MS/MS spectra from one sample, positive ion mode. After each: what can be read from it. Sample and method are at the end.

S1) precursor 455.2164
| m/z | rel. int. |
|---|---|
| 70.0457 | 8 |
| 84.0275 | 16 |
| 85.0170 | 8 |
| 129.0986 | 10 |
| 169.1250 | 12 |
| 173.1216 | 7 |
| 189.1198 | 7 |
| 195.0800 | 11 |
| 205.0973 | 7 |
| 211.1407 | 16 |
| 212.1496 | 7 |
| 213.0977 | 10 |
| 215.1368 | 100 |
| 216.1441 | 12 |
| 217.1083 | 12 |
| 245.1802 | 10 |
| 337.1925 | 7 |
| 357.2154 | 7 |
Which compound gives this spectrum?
C20H31N4O8+; most likely C20H30N4O8 as [M+H]+. No structure assigned. Class: Polypeptides. This scan alone may not settle the call. RT = 2.1 min.
Peaks: m/z 195.0800 C14H11O+; m/z 205.0973 C11H13N2O2+; m/z 211.1407 C6H19N4O4+; m/z 215.1368 C10H19N2O3+; m/z 357.2154 C16H29N4O5+ (loss of C4H2O3)
Candidates for C20H30N4O8 [M+H]+, with the chance of each: 0.18 CC(C)C(NC(=O)C1CCCN1C(=O)C(CCC(=O)O)NC(=O)C1CCC(=O)N1)C(=O)O (in silico); 0.82 other

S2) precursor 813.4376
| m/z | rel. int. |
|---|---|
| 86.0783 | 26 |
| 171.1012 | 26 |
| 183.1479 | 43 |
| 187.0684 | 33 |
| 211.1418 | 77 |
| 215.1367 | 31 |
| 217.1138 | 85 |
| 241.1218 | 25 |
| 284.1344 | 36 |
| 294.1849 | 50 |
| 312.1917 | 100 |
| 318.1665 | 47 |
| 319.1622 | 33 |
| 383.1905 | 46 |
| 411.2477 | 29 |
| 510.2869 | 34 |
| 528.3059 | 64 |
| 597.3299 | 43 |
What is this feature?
C36H61N8O13+; most likely C36H60N8O13 as [M+H]+. No structure assigned. This scan alone may not settle the call. RT = 2.4 min.
Peaks: m/z 171.1012 C9H15O3+

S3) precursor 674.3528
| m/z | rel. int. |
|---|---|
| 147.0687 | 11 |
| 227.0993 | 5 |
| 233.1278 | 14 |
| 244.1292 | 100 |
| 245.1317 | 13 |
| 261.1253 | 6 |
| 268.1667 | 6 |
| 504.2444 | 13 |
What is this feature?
C30H49N7NaO9+; most likely C30H49N7O9 as [M+Na]+. No structure assigned. Another ion of the same compound would help confirm this. RT = 2.2 min

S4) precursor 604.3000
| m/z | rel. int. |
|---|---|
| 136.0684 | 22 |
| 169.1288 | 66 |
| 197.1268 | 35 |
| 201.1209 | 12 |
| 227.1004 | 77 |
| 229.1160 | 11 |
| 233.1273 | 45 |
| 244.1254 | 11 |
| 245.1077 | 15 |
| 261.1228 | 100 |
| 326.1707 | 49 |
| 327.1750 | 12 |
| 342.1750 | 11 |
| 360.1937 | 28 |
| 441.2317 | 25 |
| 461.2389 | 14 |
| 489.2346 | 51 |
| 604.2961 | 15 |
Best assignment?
C29H42N5O9+; most likely C29H41N5O9 as [M+H]+. No structure assigned. This scan alone may not settle the call. RT = 2.3 min.
Peaks: m/z 233.1273 C13H17N2O2+; m/z 244.1254 C5H18N5O6+; m/z 261.1228 C14H17N2O3+; m/z 489.2346 C24H33N4O7+; m/z 604.2961 precursor
Candidates for C29H41N5O9 [M+H]+, with the chance of each: 0.43 beta-casochemotide-1, CC(C)C(NC(=O)C1CCCN1C(=O)C(N)Cc1ccc(O)cc1)C(=O)NC(CCC(=O)O)C(=O)N1CCCC1C(=O)O; 0.57 other

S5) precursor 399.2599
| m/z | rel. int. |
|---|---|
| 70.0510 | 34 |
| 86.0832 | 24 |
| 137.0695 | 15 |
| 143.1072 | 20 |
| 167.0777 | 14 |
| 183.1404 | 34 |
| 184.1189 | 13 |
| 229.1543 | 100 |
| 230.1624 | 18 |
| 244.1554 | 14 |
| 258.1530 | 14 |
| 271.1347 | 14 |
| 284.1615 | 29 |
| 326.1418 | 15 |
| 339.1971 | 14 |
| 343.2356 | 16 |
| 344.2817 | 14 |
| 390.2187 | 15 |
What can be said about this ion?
Best ion formula, uncertain: C19H35N4O5+. This scan alone may not settle the call. RT = 2.3 min.
Peaks: m/z 137.0695 C7H9N2O+; m/z 143.1072 C8H15O2+; m/z 229.1543 C11H21N2O3+; m/z 244.1554 C12H22NO4+; m/z 343.2356 C16H31N4O4+ (loss of C3H4O)
Candidates for C19H34N4O5 [M+H]+, with the chance of each: 0.12 CCC(C)C(NC(=O)C1CCCN1C(=O)C(NC(=O)C(C)N)C(C)C)C(=O)O; 0.88 other

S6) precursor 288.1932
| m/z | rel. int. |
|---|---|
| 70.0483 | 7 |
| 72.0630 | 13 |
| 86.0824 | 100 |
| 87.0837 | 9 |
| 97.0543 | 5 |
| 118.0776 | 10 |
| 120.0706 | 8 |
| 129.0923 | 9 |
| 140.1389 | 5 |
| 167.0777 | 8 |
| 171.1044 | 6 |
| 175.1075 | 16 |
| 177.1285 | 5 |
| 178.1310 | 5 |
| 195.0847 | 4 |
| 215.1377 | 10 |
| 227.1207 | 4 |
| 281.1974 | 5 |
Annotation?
C13H26N3O4+; most likely C13H25N3O4 as [M+H]+. No structure assigned. Class: Polypeptides. This scan alone may not settle the call. RT = 2.1 min.
Peaks: m/z 129.0923 C7H13O2+; m/z 175.1075 C7H15N2O3+; m/z 177.1285 C12H17O+; m/z 215.1377 C10H19N2O3+ (loss of C3H7NO)
Candidates for C13H25N3O4 [M+H]+, with the chance of each: 0.22 Leu-Gly-Val, CC(C)CC(N)C(=O)NCC(=O)NC(C(=O)O)C(C)C; 0.14 Ile-Gly-Val, CCC(C)C(N)C(=O)NCC(=O)NC(C(=O)O)C(C)C; 0.64 other

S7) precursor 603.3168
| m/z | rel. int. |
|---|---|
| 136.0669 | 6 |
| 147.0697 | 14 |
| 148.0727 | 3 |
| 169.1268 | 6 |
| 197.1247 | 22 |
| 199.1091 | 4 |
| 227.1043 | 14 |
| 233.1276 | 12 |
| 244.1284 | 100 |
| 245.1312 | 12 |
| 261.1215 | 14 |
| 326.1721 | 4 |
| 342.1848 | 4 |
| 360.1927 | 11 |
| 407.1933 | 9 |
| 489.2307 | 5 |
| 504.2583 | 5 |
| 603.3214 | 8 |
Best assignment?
Best ion formula, uncertain: C29H43N6O8+. This scan alone may not settle the call. RT = 2.2 min.
Peaks: m/z 197.1247 C5H17N4O4+; m/z 233.1276 C13H17N2O2+; m/z 244.1284 C10H18N3O4+; m/z 489.2307 C24H33N4O7+
Candidates for C29H42N6O8 [M+H]+, with the chance of each: 0.41 CC(C)C(N)C(=O)N1CCCC1C(=O)NC(Cc1ccc(O)cc1)C(=O)N1CCCC1C(=O)NC(CCC(N)=O)C(=O)O; 0.59 other

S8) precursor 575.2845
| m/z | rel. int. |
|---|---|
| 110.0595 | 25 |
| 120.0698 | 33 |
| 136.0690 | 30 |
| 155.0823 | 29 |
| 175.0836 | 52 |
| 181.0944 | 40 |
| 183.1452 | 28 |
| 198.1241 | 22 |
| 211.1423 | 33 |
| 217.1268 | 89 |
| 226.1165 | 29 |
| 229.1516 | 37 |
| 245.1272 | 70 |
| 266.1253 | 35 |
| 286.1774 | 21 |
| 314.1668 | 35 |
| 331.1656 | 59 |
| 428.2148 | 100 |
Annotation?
Likely NC(=O)CCC(NC(=O)C1CCCN1C(=O)C1CCCN1C(=O)C(N)Cc1ccccc1)C(=O)NC(CO)C(=O)O or a close isomer (C27H38N6O8, [M+H]+). Class: Polypeptides. This scan alone may not settle the call. RT = 2.3 min.
Peaks: m/z 110.0595 C6H8NO+; m/z 155.0823 C7H11N2O2+; m/z 175.0836 C5H11N4O3+; m/z 198.1241 C9H16N3O2+
Candidates for C27H38N6O8 [M+H]+, with the chance of each: 0.71 NC(=O)CCC(NC(=O)C1CCCN1C(=O)C1CCCN1C(=O)C(N)Cc1ccccc1)C(=O)NC(CO)C(=O)O; 0.29 other

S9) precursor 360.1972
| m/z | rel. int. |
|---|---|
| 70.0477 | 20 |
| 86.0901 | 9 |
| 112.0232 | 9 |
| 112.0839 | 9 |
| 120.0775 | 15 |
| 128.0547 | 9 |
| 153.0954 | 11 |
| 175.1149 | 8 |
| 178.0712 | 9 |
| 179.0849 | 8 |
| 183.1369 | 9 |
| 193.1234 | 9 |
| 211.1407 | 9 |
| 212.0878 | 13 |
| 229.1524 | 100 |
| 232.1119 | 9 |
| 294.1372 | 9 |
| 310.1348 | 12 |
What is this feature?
Best ion formula, uncertain: C16H30N3O4S+. This scan alone may not settle the call. RT = 2.4 min.
Peaks: m/z 112.0232 C5H6NS+; m/z 120.0775 C3H10N3O2+; m/z 128.0547 C6H10NS+; m/z 175.1149 C9H19OS+; m/z 183.1369 C11H19O2+; m/z 229.1524 C11H21N2O3+; m/z 232.1119 C9H18N3O2S+
Candidates for C16H29N3O4S [M+H]+, with the chance of each: 0.20 Met-Pro-Ile, CCC(C)C(NC(=O)C1CCCN1C(=O)C(N)CCSC)C(=O)O; 0.13 CSCCC(N)C(=O)N1CCC(C(=O)NC(C(=O)O)C(C)C)CC1; 0.07 Met-Pro-Leu, CSCCC(N)C(=O)N1CCCC1C(=O)NC(CC(C)C)C(=O)O; 0.60 other

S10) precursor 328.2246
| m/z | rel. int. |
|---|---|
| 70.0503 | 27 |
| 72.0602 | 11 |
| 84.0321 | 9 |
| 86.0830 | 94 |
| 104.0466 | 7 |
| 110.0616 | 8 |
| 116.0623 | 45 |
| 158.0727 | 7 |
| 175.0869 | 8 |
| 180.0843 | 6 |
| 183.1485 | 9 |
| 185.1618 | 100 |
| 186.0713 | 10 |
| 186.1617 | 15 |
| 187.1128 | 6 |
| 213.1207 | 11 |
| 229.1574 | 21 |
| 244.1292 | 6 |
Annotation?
Best ion formula, uncertain: C16H30N3O4+. This scan alone may not settle the call. RT = 2.1 min.
Peaks: m/z 110.0616 C6H8NO+; m/z 175.0869 C10H11N2O+; m/z 183.1485 C10H19N2O+; m/z 187.1128 C13H15O+; m/z 244.1292 C10H18N3O4+ (loss of C6H12)
Candidates for C16H29N3O4 [M+H]+, with the chance of each: 0.11 CCC(C)C(NC(=O)C1CCCN1C(=O)C(N)C(C)C)C(=O)O; 0.10 Diprotin B, CC(C)CC(NC(=O)C1CCCN1C(=O)C(N)C(C)C)C(=O)O; 0.05 Ile-Pro-Val, CCC(C)C(N)C(=O)N1CCCC1C(=O)NC(C(=O)O)C(C)C; 0.74 other

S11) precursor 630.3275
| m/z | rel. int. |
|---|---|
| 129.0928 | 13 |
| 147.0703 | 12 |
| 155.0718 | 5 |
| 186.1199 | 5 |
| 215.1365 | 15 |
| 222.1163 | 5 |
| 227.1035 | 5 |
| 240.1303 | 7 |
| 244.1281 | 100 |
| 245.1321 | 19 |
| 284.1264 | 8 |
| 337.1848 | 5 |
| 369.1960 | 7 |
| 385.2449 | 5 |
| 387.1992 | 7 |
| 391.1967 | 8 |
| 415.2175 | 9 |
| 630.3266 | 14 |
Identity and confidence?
C30H44N7O8+; most likely C30H43N7O8 as [M+H]+. No structure assigned. Class: Polypeptides. This scan alone may not settle the call. RT = 2.3 min.
Peaks: m/z 129.0928 C7H13O2+; m/z 155.0718 C8H11O3+; m/z 240.1303 C6H18N5O5+; m/z 415.2175 C18H31N4O7+; m/z 630.3266 precursor
Candidates for C30H43N7O8 [M+H]+, with the chance of each: 0.18 NCCCCC(NC(=O)C1CCC(=O)N1)C(=O)NC(Cc1ccccc1)C(=O)N1CCCC1C(=O)NC(CCC(N)=O)C(=O)O (in silico); 0.82 other

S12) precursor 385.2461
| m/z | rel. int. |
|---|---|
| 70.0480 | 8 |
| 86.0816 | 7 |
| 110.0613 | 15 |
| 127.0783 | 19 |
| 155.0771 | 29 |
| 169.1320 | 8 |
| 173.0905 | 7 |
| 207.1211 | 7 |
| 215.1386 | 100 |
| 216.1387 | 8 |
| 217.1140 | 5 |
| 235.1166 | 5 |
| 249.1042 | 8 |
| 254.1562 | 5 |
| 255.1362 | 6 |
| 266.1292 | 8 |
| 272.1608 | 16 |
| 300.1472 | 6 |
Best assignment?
C18H33N4O5+; most likely C18H32N4O5 as [M+H]+. No structure assigned. Class: Polypeptides. This scan alone may not settle the call. RT = 2.3 min.
Peaks: m/z 110.0613 C6H8NO+; m/z 169.1320 C9H17N2O+; m/z 173.0905 C7H13N2O3+; m/z 215.1386 C10H19N2O3+; m/z 254.1562 C17H20NO+; m/z 272.1608 C12H22N3O4+
Candidates for C18H32N4O5 [M+H]+, with the chance of each: 0.08 CC(C)CC(N)C(=O)NCC(=O)N1CCCC1C(=O)NC(C(=O)O)C(C)C (in silico); 0.06 CCC(C)C(N)C(=O)NCC(=O)N1CCCC1C(=O)NC(C(=O)O)C(C)C (in silico); 0.86 other

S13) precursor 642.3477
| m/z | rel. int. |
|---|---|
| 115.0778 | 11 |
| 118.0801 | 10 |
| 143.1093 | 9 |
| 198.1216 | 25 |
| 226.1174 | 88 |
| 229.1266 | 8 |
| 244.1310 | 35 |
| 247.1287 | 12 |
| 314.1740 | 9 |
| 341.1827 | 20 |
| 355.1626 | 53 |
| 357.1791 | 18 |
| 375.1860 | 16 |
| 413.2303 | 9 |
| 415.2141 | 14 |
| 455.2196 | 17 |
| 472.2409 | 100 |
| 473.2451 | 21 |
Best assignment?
C28H48N7O10+; most likely C28H47N7O10 as [M+H]+. No structure assigned. This scan alone may not settle the call. RT = 2.4 min.
Peaks: m/z 226.1174 C10H16N3O3+

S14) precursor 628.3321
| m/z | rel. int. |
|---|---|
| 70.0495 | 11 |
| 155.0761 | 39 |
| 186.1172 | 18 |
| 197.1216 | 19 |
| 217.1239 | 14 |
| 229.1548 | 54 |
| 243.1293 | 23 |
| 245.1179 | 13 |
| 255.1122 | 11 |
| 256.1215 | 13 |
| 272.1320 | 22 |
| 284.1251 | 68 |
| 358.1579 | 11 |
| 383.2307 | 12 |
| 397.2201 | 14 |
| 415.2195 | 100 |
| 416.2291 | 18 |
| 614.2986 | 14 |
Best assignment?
C27H46N7O10+; most likely C27H45N7O10 as [M+H]+. No structure assigned. This scan alone may not settle the call. RT = 2.4 min.
Peaks: m/z 217.1239 C14H17O2+; m/z 229.1548 C11H21N2O3+; m/z 243.1293 C6H19N4O6+; m/z 255.1122 C15H15N2O2+; m/z 256.1215 C13H14N5O+

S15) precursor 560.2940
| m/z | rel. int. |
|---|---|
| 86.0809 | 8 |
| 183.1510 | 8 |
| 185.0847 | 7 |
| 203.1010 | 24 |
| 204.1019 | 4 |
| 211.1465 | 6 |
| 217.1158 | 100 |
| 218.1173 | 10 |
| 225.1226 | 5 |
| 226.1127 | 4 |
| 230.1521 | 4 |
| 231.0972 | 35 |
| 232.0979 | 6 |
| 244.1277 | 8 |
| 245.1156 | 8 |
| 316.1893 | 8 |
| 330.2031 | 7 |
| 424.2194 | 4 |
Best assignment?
Best ion formula, uncertain: C24H42N5O10+. This scan alone may not settle the call. RT = 2.2 min.
Peaks: m/z 183.1510 C10H19N2O+; m/z 225.1226 C11H17N2O3+; m/z 231.0972 C9H15N2O5+

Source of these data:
Organism or sample type: Pseudomonas aeruginosa
Instrument: microTOF LC
This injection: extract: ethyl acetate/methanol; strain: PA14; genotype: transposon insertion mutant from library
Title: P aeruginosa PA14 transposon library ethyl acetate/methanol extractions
